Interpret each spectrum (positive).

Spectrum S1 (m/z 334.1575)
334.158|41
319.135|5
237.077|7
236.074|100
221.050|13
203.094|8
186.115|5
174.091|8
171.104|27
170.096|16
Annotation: Likely formula C17H23N3O2S ([M+H]+, ion C17H24N3O2S+). (p = 0.89). Retention time: 1492 s.

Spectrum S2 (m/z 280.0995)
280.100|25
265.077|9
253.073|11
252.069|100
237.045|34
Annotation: [M+H]+ of C14H17NO3S; best candidate, uncertain: ethyl 5-(dimethylamino)naphthalene-1-sulfonate, CCOS(=O)(=O)c1cccc2c(N(C)C)cccc12. Class: Naphthalenes. (p = 0.67). Retention time: 1492 s.
Assigned peaks: 280.100: C14H18NO3S+ precursor; 252.069: C12H14NO3S+ loss of C2H4
Possible structures for C14H17NO3S [M+H]+ (probability): ethyl 5-(dimethylamino)naphthalene-1-sulfonate, CCOS(=O)(=O)c1cccc2c(N(C)C)cccc12 (0.67); something else (0.33)

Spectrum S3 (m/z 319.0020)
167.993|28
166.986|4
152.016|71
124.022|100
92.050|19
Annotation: Ion formula probably C14H11N2OS3+. (p = 0.55). Retention time: 1492 s.
Assigned peaks: 167.993: C7H6NS2+; 152.016: C7H6NOS+; 124.022: C6H6NS+; 92.050: C6H6N+

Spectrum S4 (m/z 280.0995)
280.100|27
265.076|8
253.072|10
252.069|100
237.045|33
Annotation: [M+H]+ of C14H17NO3S; best candidate, uncertain: ethyl 5-(dimethylamino)naphthalene-1-sulfonate, CCOS(=O)(=O)c1cccc2c(N(C)C)cccc12. Class: Naphthalenes. (p = 0.67). Retention time: 1493 s.
Assigned peaks: 280.100: C14H18NO3S+ precursor; 252.069: C12H14NO3S+ loss of C2H4
Possible structures for C14H17NO3S [M+H]+ (probability): ethyl 5-(dimethylamino)naphthalene-1-sulfonate, CCOS(=O)(=O)c1cccc2c(N(C)C)cccc12 (0.67); something else (0.33)

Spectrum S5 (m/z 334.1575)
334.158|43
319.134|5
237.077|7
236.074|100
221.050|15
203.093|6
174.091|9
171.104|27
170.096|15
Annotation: Likely formula C17H23N3O2S ([M+H]+, ion C17H24N3O2S+). Class: Naphthalenes. (p = 0.89). Retention time: 1493 s.

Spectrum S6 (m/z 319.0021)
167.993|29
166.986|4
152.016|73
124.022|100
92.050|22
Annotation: Ion formula probably C14H11N2OS3+. (p = 0.55). Retention time: 1493 s.
Assigned peaks: 167.993: C7H6NS2+; 152.016: C7H6NOS+; 124.022: C6H6NS+; 92.050: C6H6N+

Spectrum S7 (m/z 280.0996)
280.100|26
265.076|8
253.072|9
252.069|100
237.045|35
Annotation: [M+H]+ of C14H17NO3S; best candidate, uncertain: ethyl 5-(dimethylamino)naphthalene-1-sulfonate, CCOS(=O)(=O)c1cccc2c(N(C)C)cccc12. Class: Naphthalenes. (p = 0.67). Retention time: 1494 s.
Assigned peaks: 280.100: C14H18NO3S+ precursor; 252.069: C12H14NO3S+ loss of C2H4
Possible structures for C14H17NO3S [M+H]+ (probability): ethyl 5-(dimethylamino)naphthalene-1-sulfonate, CCOS(=O)(=O)c1cccc2c(N(C)C)cccc12 (0.67); something else (0.33)

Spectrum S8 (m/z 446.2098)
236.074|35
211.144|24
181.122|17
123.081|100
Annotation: Candidate ion formulas, none certain: C23H32N3O4S+ (94% of fragment height). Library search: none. Retention time: 1494 s.

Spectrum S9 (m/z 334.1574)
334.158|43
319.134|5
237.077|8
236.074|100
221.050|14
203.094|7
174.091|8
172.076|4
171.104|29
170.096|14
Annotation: Likely formula C17H23N3O2S ([M+H]+, ion C17H24N3O2S+). Class: Naphthalenes. (p = 0.89). Retention time: 1494 s.
Assigned peaks: 334.158: C17H24N3O2S+ precursor; 172.076: C11H10NO+

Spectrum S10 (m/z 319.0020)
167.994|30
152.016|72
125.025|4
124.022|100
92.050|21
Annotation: Ion formula probably C14H11N2OS3+. (p = 0.55). Retention time: 1494 s.
Assigned peaks: 167.994: C7H6NS2+; 152.016: C7H6NOS+; 124.022: C6H6NS+; 92.050: C6H6N+

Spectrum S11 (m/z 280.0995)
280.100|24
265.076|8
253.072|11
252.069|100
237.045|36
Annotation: [M+H]+ of C14H17NO3S; best candidate, uncertain: ethyl 5-(dimethylamino)naphthalene-1-sulfonate, CCOS(=O)(=O)c1cccc2c(N(C)C)cccc12. Class: Naphthalenes. (p = 0.67). Retention time: 1494 s.
Assigned peaks: 280.100: C14H18NO3S+ precursor; 252.069: C12H14NO3S+ loss of C2H4
Possible structures for C14H17NO3S [M+H]+ (probability): ethyl 5-(dimethylamino)naphthalene-1-sulfonate, CCOS(=O)(=O)c1cccc2c(N(C)C)cccc12 (0.67); something else (0.33)

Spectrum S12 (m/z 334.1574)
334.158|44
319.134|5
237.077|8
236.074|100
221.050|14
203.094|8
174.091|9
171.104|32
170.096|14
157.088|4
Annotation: Likely formula C17H23N3O2S ([M+H]+, ion C17H24N3O2S+). (p = 0.89). Retention time: 1494 s.

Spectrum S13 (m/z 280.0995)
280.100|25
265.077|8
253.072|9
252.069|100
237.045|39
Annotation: [M+H]+ of C14H17NO3S; best candidate, uncertain: ethyl 5-(dimethylamino)naphthalene-1-sulfonate, CCOS(=O)(=O)c1cccc2c(N(C)C)cccc12. Class: Naphthalenes. (p = 0.67). Retention time: 1495 s.
Assigned peaks: 280.100: C14H18NO3S+ precursor; 252.069: C12H14NO3S+ loss of C2H4
Possible structures for C14H17NO3S [M+H]+ (probability): ethyl 5-(dimethylamino)naphthalene-1-sulfonate, CCOS(=O)(=O)c1cccc2c(N(C)C)cccc12 (0.67); something else (0.33)

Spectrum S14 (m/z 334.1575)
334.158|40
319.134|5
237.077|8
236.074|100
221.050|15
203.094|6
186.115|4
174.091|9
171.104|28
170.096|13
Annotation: Likely formula C17H23N3O2S ([M+H]+, ion C17H24N3O2S+). Class: Naphthalenes. (p = 0.89). Retention time: 1495 s.

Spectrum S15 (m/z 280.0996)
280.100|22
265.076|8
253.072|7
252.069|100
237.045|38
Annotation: [M+H]+ of C14H17NO3S; best candidate, uncertain: ethyl 5-(dimethylamino)naphthalene-1-sulfonate, CCOS(=O)(=O)c1cccc2c(N(C)C)cccc12. Class: Naphthalenes. (p = 0.67). Retention time: 1496 s.
Assigned peaks: 280.100: C14H18NO3S+ precursor; 252.069: C12H14NO3S+ loss of C2H4
Possible structures for C14H17NO3S [M+H]+ (probability): ethyl 5-(dimethylamino)naphthalene-1-sulfonate, CCOS(=O)(=O)c1cccc2c(N(C)C)cccc12 (0.67); something else (0.33)

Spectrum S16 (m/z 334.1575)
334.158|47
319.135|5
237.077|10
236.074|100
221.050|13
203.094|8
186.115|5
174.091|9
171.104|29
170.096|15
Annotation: Likely formula C17H23N3O2S ([M+H]+, ion C17H24N3O2S+). (p = 0.89). Retention time: 1496 s.

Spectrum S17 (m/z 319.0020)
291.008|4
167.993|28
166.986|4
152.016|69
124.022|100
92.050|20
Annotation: Ion formula probably C14H11N2OS3+. (p = 0.55). Retention time: 1496 s.
Assigned peaks: 291.008: C13H11N2S3+ loss of CO; 167.993: C7H6NS2+; 152.016: C7H6NOS+; 124.022: C6H6NS+; 92.050: C6H6N+

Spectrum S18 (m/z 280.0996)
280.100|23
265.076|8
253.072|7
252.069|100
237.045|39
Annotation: [M+H]+ of C14H17NO3S; best candidate, uncertain: ethyl 5-(dimethylamino)naphthalene-1-sulfonate, CCOS(=O)(=O)c1cccc2c(N(C)C)cccc12. (p = 0.67). Retention time: 1496 s.
Assigned peaks: 280.100: C14H18NO3S+ precursor; 252.069: C12H14NO3S+ loss of C2H4
Possible structures for C14H17NO3S [M+H]+ (probability): ethyl 5-(dimethylamino)naphthalene-1-sulfonate, CCOS(=O)(=O)c1cccc2c(N(C)C)cccc12 (0.67); something else (0.33)

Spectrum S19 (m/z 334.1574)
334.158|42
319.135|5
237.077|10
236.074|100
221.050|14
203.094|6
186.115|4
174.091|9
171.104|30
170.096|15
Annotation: Likely formula C17H23N3O2S ([M+H]+, ion C17H24N3O2S+). (p = 0.89). Retention time: 1496 s.

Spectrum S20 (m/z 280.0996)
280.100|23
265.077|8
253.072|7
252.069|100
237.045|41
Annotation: [M+H]+ of C14H17NO3S; best candidate, uncertain: ethyl 5-(dimethylamino)naphthalene-1-sulfonate, CCOS(=O)(=O)c1cccc2c(N(C)C)cccc12. Class: Naphthalenes. (p = 0.67). Retention time: 1497 s.
Assigned peaks: 280.100: C14H18NO3S+ precursor; 252.069: C12H14NO3S+ loss of C2H4
Possible structures for C14H17NO3S [M+H]+ (probability): ethyl 5-(dimethylamino)naphthalene-1-sulfonate, CCOS(=O)(=O)c1cccc2c(N(C)C)cccc12 (0.67); something else (0.33)

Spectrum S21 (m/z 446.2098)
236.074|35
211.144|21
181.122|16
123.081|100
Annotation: Candidate ion formulas, none certain: C23H32N3O4S+ (95% of fragment height). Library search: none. Retention time: 1497 s.

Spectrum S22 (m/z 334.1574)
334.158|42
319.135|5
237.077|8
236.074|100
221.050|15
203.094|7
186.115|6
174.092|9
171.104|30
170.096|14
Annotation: Likely formula C17H23N3O2S ([M+H]+, ion C17H24N3O2S+). (p = 0.89). Retention time: 1497 s.

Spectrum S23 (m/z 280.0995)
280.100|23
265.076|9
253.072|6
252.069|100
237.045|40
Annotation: [M+H]+ of C14H17NO3S; best candidate, uncertain: ethyl 5-(dimethylamino)naphthalene-1-sulfonate, CCOS(=O)(=O)c1cccc2c(N(C)C)cccc12. (p = 0.67). Retention time: 1498 s.
Assigned peaks: 280.100: C14H18NO3S+ precursor; 252.069: C12H14NO3S+ loss of C2H4
Possible structures for C14H17NO3S [M+H]+ (probability): ethyl 5-(dimethylamino)naphthalene-1-sulfonate, CCOS(=O)(=O)c1cccc2c(N(C)C)cccc12 (0.67); something else (0.33)

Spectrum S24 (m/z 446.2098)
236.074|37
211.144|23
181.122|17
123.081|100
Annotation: Candidate ion formulas, none certain: C23H32N3O4S+ (95% of fragment height). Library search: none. Retention time: 1498 s.

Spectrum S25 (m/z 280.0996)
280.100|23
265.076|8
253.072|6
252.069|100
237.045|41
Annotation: [M+H]+ of C14H17NO3S; best candidate, uncertain: ethyl 5-(dimethylamino)naphthalene-1-sulfonate, CCOS(=O)(=O)c1cccc2c(N(C)C)cccc12. Class: Naphthalenes. (p = 0.67). Retention time: 1498 s.
Assigned peaks: 280.100: C14H18NO3S+ precursor; 252.069: C12H14NO3S+ loss of C2H4
Possible structures for C14H17NO3S [M+H]+ (probability): ethyl 5-(dimethylamino)naphthalene-1-sulfonate, CCOS(=O)(=O)c1cccc2c(N(C)C)cccc12 (0.67); something else (0.33)

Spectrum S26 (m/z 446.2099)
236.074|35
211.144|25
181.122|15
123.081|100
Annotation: Candidate ion formulas, none certain: C23H32N3O4S+ (95% of fragment height). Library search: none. Retention time: 1498 s.

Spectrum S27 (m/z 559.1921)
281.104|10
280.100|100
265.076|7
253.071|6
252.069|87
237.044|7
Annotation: Ion formula probably C28H35N2O6S2+. Class: Naphthalenes. (p = 0.78). Retention time: 1498 s.

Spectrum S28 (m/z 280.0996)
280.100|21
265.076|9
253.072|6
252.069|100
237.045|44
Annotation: [M+H]+ of C14H17NO3S; best candidate, uncertain: ethyl 5-(dimethylamino)naphthalene-1-sulfonate, CCOS(=O)(=O)c1cccc2c(N(C)C)cccc12. (p = 0.67). Retention time: 1499 s.
Assigned peaks: 280.100: C14H18NO3S+ precursor; 252.069: C12H14NO3S+ loss of C2H4
Possible structures for C14H17NO3S [M+H]+ (probability): ethyl 5-(dimethylamino)naphthalene-1-sulfonate, CCOS(=O)(=O)c1cccc2c(N(C)C)cccc12 (0.67); something else (0.33)

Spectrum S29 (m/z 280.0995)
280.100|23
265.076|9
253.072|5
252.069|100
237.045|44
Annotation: [M+H]+ of C14H17NO3S; best candidate, uncertain: ethyl 5-(dimethylamino)naphthalene-1-sulfonate, CCOS(=O)(=O)c1cccc2c(N(C)C)cccc12. Class: Naphthalenes. (p = 0.67). Retention time: 1500 s.
Assigned peaks: 280.100: C14H18NO3S+ precursor; 252.069: C12H14NO3S+ loss of C2H4
Possible structures for C14H17NO3S [M+H]+ (probability): ethyl 5-(dimethylamino)naphthalene-1-sulfonate, CCOS(=O)(=O)c1cccc2c(N(C)C)cccc12 (0.67); something else (0.33)

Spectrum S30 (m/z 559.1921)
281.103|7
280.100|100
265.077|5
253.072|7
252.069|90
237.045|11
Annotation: Ion formula probably C28H35N2O6S2+. Class: Naphthalenes. (p = 0.78). Retention time: 1500 s.

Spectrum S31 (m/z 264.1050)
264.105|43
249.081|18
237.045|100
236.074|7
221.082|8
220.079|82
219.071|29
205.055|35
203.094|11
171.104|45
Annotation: Likely formula C14H17NO2S ([M+H]+, ion C14H18NO2S+). Class: Naphthalenes. (p = 0.92). Retention time: 1500 s.
Assigned peaks: 264.105: C14H18NO2S+ precursor; 220.079: C12H14NOS+ loss of C2H4O
Possible structures for C14H17NO2S [M+H]+ (probability): ethyl (R)-5-(dimethylamino)naphthalene-1-sulfinate, CCOS(=O)c1cccc2c(N(C)C)cccc12 (0.15); something else (0.85)

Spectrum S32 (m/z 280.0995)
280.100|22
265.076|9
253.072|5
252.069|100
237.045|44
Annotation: [M+H]+ of C14H17NO3S; best candidate, uncertain: ethyl 5-(dimethylamino)naphthalene-1-sulfonate, CCOS(=O)(=O)c1cccc2c(N(C)C)cccc12. Class: Naphthalenes. (p = 0.67). Retention time: 1500 s.
Assigned peaks: 280.100: C14H18NO3S+ precursor; 252.069: C12H14NO3S+ loss of C2H4
Possible structures for C14H17NO3S [M+H]+ (probability): ethyl 5-(dimethylamino)naphthalene-1-sulfonate, CCOS(=O)(=O)c1cccc2c(N(C)C)cccc12 (0.67); something else (0.33)

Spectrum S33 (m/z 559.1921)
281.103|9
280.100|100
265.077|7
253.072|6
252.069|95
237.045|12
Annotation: Ion formula probably C28H35N2O6S2+. Class: Naphthalenes. (p = 0.78). Retention time: 1500 s.

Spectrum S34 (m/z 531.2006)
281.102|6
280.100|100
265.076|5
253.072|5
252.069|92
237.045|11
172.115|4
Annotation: No confident formula. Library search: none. Retention time: 1500 s.

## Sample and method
Source given for the study: environmental samples
Method: carbonyl derivatization
Title: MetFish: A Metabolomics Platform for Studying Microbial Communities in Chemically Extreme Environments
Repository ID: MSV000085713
